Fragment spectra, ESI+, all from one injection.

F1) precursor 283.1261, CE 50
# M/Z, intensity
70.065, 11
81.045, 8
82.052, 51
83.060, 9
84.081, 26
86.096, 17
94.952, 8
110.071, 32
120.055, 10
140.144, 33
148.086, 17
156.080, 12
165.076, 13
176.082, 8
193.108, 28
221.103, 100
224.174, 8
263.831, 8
Likely formula C11H20N2O5 ([M+Na]+, ion C11H20N2NaO5+). Class: Carboxylic acids and derivatives. This scan alone may not settle the call. Estimated probability 0.93. Elutes at 7.4 min.

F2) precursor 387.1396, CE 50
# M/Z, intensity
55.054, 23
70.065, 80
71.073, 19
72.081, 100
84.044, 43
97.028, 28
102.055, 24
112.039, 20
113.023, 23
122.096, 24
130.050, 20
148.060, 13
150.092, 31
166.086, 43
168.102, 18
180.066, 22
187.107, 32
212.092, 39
Tentative composition C16H23N2O9+. Estimated probability 0.82. Elutes at 7.4 min.

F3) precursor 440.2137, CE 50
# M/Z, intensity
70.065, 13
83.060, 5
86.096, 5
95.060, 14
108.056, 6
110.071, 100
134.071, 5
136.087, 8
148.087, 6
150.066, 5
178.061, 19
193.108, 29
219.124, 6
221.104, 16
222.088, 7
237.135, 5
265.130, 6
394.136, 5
Tentative composition C19H30N5O7+. Estimated probability 0.53. Elutes at 7.4 min.

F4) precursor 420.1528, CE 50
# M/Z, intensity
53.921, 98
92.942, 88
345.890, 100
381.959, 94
Ion formula C18H27KN3O6+; adduct and structure open. This ion alone may not settle the call. Some main peaks are unassigned, so the spectrum may be mixed. Elutes at 7.4 min.

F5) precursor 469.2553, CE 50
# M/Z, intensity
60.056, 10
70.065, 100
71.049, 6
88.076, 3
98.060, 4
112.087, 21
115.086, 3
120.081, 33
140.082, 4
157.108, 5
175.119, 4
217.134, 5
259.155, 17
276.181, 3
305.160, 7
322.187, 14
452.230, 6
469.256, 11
Likely Arg-Phe-Phe, NC(N)=NCCCC(N)C(=O)NC(Cc1ccccc1)C(=O)NC(Cc1ccccc1)C(=O)O or a close isomer (C24H32N6O4, [M+H]+). Class: Polypeptides. Estimated probability 0.71. Elutes at 7.4 min.
Chance of each structure for C24H32N6O4 [M+H]+: Arg-Phe-Phe, NC(N)=NCCCC(N)C(=O)NC(Cc1ccccc1)C(=O)NC(Cc1ccccc1)C(=O)O, p=0.71 | none of these, p=0.29

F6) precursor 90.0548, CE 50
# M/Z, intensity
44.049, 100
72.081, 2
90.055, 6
Likely formula C3H7NO2 ([M+H]+, ion C3H8NO2+). Estimated probability 0.83. Elutes at 7.5 min.
Chance of each structure for C3H7NO2 [M+H]+: Alanine, CC(N)C(=O)O, p=0.34 | none of these, p=0.66

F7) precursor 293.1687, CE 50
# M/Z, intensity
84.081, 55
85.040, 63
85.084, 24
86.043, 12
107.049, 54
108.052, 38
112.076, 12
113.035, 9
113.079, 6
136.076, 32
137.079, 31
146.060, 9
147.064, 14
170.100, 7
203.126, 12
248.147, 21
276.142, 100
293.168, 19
Likely formula C15H21N3O3 ([M+H]+, ion C15H22N3O3+). What was isolated is the M+1 isotope of that ion. Estimated probability 0.86. Elutes at 7.5 min.

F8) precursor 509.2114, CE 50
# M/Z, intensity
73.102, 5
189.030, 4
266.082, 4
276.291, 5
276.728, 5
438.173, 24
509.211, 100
Tentative composition C23H30N6NaO6+. This scan alone may not settle the call. Elutes at 7.5 min.

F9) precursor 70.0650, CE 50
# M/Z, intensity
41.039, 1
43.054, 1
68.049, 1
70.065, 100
Ion formula C4H8N+; adduct and structure open. May be an in-source fragment. Estimated probability 0.99. Elutes at 7.5 min.

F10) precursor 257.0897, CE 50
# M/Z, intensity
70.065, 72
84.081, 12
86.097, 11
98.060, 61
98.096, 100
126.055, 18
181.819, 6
Likely formula C9H18N2O4 ([M+K]+, ion C9H18KN2O4+). Class: Carboxylic acids and derivatives. This ion alone may not settle the call. Estimated probability 0.81. Elutes at 7.5 min.

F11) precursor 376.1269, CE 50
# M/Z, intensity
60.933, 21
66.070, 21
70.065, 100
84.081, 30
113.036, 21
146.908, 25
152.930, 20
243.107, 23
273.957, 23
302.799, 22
Ion formula C16H23KN3O5+; adduct and structure open. This ion alone may not settle the call. Some main peaks are unassigned, so the spectrum may be mixed. Elutes at 7.5 min.

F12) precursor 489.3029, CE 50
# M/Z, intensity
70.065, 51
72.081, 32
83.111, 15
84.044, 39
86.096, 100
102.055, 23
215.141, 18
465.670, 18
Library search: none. No confident formula. Low-mass fragments fit 86.096 C5H12N+, 84.044 C4H6NO+, 70.065 C4H8N+. Elutes at 7.5 min.

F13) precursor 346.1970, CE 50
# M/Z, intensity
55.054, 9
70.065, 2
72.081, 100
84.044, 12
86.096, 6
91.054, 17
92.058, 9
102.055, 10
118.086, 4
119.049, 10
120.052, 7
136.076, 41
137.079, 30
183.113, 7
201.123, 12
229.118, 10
Tentatively Glu-Val-Val, CC(C)C(NC(=O)C(NC(=O)C(N)CCC(=O)O)C(C)C)C(=O)O or a related isomer (C15H27N3O6, [M+H]+). Estimated probability 0.51. Elutes at 7.5 min.
Chance of each structure for C15H27N3O6 [M+H]+: Glu-Val-Val, CC(C)C(NC(=O)C(NC(=O)C(N)CCC(=O)O)C(C)C)C(=O)O, p=0.09 | Val-Glu-Val, CC(C)C(N)C(=O)NC(CCC(=O)O)C(=O)NC(C(=O)O)C(C)C, p=0.08 | Val-Val-Glu, CC(C)C(N)C(=O)NC(C(=O)NC(CCC(=O)O)C(=O)O)C(C)C, p=0.04 | none of these, p=0.79

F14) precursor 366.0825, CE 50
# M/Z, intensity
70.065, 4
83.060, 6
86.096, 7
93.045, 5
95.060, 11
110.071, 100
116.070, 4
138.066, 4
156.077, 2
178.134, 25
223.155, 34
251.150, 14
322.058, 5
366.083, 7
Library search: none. No confident formula. Low-mass fragments fit 110.071 C5H8N3+, 95.060 C5H7N2+, 86.096 C5H12N+. Elutes at 7.5 min.

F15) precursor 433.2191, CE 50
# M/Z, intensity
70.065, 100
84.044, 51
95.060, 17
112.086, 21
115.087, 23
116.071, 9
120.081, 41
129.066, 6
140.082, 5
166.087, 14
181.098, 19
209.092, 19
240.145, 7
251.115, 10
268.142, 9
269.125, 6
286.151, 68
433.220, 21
Likely formula C20H28N6O5 ([M+H]+, ion C20H29N6O5+). Estimated probability 0.87. Elutes at 7.5 min.
Chance of each structure for C20H28N6O5 [M+H]+: N=C(N)NCCCC(NC(=O)C1CCC(=O)N1)C(=O)NC(Cc1ccccc1)C(=O)O (in silico), p=0.13 | none of these, p=0.87

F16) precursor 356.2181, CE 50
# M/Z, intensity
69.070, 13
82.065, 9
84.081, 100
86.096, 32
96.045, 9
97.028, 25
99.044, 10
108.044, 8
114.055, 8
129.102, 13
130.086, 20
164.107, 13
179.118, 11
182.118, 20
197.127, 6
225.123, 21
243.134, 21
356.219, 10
Likely formula C17H29N3O5 ([M+H]+, ion C17H30N3O5+). Class: Carboxylic acids and derivatives. Estimated probability 0.77. Elutes at 7.5 min.

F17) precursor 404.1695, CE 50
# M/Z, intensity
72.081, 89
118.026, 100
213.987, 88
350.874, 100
Tentative composition C17H27KN5O4+. Class: Carboxylic acids and derivatives. This ion alone may not settle the call. Estimated probability 0.88. Elutes at 7.5 min.

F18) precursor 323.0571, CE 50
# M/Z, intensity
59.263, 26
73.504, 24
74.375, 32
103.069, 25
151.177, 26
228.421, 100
Ion formula C11H16KN4O3S+; adduct and structure open. This ion alone may not settle the call. Some main peaks are unassigned, so the spectrum may be mixed. Elutes at 7.5 min.

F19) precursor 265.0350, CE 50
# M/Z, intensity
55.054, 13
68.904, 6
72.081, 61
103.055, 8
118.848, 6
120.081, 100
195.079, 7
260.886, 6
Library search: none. No confident formula. Low-mass fragments fit 55.054 C4H7+. Elutes at 7.5 min.

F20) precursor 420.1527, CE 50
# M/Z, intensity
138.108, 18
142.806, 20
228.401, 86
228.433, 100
Ion formula C18H27KN3O6+; adduct and structure open. This ion alone may not settle the call. Some main peaks are unassigned, so the spectrum may be mixed. Elutes at 7.5 min.

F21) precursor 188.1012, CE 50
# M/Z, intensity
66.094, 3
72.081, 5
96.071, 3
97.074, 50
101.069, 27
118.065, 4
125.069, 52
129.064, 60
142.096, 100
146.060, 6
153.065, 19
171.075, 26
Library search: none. No confident formula. Neutral losses: NH3 to 171.075, H2O + NH3 to 153.065, CH2O2 to 142.096. Elutes at 7.5 min.

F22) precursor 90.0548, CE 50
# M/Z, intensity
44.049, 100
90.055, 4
Tentatively Alanine, CC(N)C(=O)O (C3H7NO2, [M+H]+). Estimated probability 0.51. Elutes at 7.5 min.
Chance of each structure for C3H7NO2 [M+H]+: Alanine, CC(N)C(=O)O, p=0.51 | Sarcosine, CNCC(=O)O, p=0.13 | none of these, p=0.36

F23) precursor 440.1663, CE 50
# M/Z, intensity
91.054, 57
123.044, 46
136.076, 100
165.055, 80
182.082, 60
Tentative composition C19H26N3O9+. Estimated probability 0.64. Elutes at 7.5 min.
Chance of each structure for C19H25N3O9 [M+H]+: Glu-Glu-Tyr, NC(CCC(=O)O)C(=O)NC(CCC(=O)O)C(=O)NC(Cc1ccc(O)cc1)C(=O)O, p=0.10 | none of these, p=0.90

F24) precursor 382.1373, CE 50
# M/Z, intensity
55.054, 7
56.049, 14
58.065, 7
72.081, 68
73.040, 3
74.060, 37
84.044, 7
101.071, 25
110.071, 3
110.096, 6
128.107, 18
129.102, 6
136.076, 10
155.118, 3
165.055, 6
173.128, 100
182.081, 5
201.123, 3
Tentatively Pro-Val-Glu, CC(C)C(NC(=O)C1CCCN1)C(=O)NC(CCC(=O)O)C(=O)O or a related isomer (C15H25N3O6, [M+K]+). This ion alone may not settle the call. Estimated probability 0.68. The spectrum may be mixed. Elutes at 7.5 min.

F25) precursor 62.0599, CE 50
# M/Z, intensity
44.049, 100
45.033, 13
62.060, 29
Best structure, with high confidence: Ethanolamine, NCCO (C2H7NO, [M+H]+). Class: Organonitrogen compounds. Estimated probability 0.94. Elutes at 7.5 min.
Chance of each structure for C2H7NO [M+H]+: Ethanolamine, NCCO, p=0.94 | none of these, p=0.06

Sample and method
Organism: Escherichia coli
Mass spectrometer: Thermo Orbitrap Exploris 240
Time: 0 h
Strain: clinical isolate
Dose: 4x MIC
Material: culture supernatant
Study: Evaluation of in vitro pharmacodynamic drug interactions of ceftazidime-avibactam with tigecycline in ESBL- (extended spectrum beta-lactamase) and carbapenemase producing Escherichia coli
